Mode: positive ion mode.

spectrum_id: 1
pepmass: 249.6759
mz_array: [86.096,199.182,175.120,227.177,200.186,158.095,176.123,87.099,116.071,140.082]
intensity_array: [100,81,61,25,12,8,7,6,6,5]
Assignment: Formula: undetermined. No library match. tR 115 s.

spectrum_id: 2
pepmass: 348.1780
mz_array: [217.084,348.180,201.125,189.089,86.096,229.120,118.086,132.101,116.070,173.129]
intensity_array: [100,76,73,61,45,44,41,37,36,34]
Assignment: Low-mass fragments fit 118.086 C5H12NO2+, 116.070 C5H10NO2+, 86.096 C5H12N+. Often a marker: 86.096 (leucine or isoleucine immonium); isomers are possible. Formula: undetermined. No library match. tR 114 s.

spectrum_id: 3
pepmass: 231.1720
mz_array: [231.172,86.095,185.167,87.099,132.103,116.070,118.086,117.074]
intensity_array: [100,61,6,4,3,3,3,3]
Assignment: Likely formula C11H22N2O3 ([M+H]+, ion C11H23N2O3+). tR 112 s.
Ranked candidates for C11H22N2O3 [M+H]+: CCCCNCC(=O)NC(C(=O)O)C(C)C, p=0.30 | Leucylvaline, CC(C)CC(N)C(=O)NC(C(=O)O)C(C)C, p=0.12 | H-Ile-Val-OH, CCC(C)C(N)C(=O)NC(C(=O)O)C(C)C, p=0.07 | Valylleucine, CC(C)CC(NC(=O)C(N)C(C)C)C(=O)O, p=0.04 | none of these, p=0.47
Peaks: 86.095 C5H12N+ | 116.070 C5H10NO2+ | 118.086 C5H12NO2+ | 132.103 C6H14NO2+ loss of C5H9NO | 185.167 C10H21N2O+ loss of CH2O2 | 231.172 C11H23N2O3+ precursor

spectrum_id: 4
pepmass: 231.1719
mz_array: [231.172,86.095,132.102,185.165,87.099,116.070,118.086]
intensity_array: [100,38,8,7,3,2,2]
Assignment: Likely formula C11H22N2O3 ([M+H]+, ion C11H23N2O3+). tR 110 s.
Ranked candidates for C11H22N2O3 [M+H]+: CCCCNCC(=O)NC(C(=O)O)C(C)C, p=0.30 | Leucylvaline, CC(C)CC(N)C(=O)NC(C(=O)O)C(C)C, p=0.12 | H-Ile-Val-OH, CCC(C)C(N)C(=O)NC(C(=O)O)C(C)C, p=0.07 | Valylleucine, CC(C)CC(NC(=O)C(N)C(C)C)C(=O)O, p=0.04 | none of these, p=0.47
Peaks: 86.095 C5H12N+ | 116.070 C5H10NO2+ | 118.086 C5H12NO2+ | 132.102 C6H14NO2+ loss of C5H9NO | 185.165 C10H21N2O+ loss of CH2O2 | 231.172 C11H23N2O3+ precursor

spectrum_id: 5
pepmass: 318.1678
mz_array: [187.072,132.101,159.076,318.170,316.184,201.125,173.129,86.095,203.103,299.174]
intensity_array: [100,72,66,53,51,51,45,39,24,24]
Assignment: Low-mass fragments fit 86.095 C5H12N+. Often a marker: 86.095 (leucine or isoleucine immonium); isomers are possible. Formula: undetermined. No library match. tR 111 s.

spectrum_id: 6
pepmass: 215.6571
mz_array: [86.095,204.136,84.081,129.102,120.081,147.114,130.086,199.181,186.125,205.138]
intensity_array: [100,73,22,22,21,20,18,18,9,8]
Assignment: Formula: undetermined. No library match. tR 115 s.

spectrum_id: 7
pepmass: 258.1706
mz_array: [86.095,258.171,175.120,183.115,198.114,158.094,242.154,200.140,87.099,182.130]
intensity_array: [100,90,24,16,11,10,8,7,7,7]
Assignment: Low-mass fragments fit 86.095 C5H12N+. Often a marker: 86.095 (leucine or isoleucine immonium); isomers are possible. Candidate ion formulas, none certain: C13H24NO4+ (55% of fragment height). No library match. tR 110 s.

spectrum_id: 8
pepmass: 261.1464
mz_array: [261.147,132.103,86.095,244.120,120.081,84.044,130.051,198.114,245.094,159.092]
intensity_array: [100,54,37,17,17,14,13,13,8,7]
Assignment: [M+H]+ of C11H20N2O5; a weak lead is gamma-Glutamylleucine, CC(C)CC(NC(=O)CCC(N)C(=O)O)C(=O)O or something close to it. tR 115 s.
Ranked candidates for C11H20N2O5 [M+H]+: gamma-Glutamylleucine, CC(C)CC(NC(=O)CCC(N)C(=O)O)C(=O)O, p=0.54 | gamma-Glu-Ile, CCC(C)C(NC(=O)CCC(N)C(=O)O)C(=O)O, p=0.14 | none of these, p=0.32
Peaks: 84.044 C4H6NO+ | 86.095 C5H12N+ | 120.081 C8H10N+ | 130.051 C5H8NO3+ | 132.103 C6H14NO2+ | 159.092 C10H11N2+ | 198.114 C10H16NO3+ loss of CH5NO2 | 261.147 C11H21N2O5+ precursor

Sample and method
Organism or sample type: Mus musculus
MS platform: maXis
Run details: time: 11 months; extract: ethanol-water (9:1); health: obese no IgA; strain: C57Bl/6; material: feces; genotype: Iga knockout; antibiotics: none; method: reverse phase C18, ESI positive, maXis Impact HD; treatment: high-fat diet
Dataset: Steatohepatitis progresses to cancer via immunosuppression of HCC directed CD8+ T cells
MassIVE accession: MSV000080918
